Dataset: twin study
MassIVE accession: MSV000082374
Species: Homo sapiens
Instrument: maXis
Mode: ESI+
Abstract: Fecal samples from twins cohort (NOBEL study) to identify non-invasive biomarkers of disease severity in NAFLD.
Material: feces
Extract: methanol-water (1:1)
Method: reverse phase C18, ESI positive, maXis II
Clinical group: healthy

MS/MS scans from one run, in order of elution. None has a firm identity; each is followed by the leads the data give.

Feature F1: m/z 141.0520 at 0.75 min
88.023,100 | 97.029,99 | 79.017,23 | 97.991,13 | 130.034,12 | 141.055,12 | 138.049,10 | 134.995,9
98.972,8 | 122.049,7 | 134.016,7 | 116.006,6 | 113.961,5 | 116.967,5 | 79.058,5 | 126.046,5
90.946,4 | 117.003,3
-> Fragments with one fitting formula: 97.029 C5H5O2+, 79.017 C5H3O+.

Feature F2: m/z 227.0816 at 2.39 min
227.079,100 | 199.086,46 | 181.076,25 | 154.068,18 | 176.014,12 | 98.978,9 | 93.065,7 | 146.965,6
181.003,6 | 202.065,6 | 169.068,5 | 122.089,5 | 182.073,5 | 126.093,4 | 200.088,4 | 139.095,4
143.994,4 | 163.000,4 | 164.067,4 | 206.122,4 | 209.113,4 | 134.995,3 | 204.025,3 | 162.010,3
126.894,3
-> Ion C13H11N2O2+, likely [M+H]+ of C13H10N2O2; structure open.

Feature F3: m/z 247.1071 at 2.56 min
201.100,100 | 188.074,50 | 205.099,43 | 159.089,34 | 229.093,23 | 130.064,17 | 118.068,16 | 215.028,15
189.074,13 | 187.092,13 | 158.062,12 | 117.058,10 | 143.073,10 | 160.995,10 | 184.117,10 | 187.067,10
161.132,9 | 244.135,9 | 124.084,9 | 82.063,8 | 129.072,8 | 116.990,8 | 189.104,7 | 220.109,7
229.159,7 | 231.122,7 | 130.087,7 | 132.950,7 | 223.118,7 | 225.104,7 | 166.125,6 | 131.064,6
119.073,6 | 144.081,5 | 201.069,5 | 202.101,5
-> Likely N-Acetyltryptophan, CC(=O)NC(Cc1c[nH]c2ccccc12)C(=O)O or a close isomer (C13H14N2O3, [M+H]+).

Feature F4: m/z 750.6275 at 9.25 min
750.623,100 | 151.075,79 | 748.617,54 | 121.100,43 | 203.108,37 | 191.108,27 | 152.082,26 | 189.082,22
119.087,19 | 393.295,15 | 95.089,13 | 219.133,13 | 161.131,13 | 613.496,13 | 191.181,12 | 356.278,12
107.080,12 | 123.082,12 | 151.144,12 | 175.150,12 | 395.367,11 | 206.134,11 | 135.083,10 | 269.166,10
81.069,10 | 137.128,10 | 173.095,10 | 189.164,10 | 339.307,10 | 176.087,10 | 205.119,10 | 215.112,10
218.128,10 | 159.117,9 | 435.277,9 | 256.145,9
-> Fragments with one fitting formula: 121.100 C9H13+, 81.069 C6H9+.
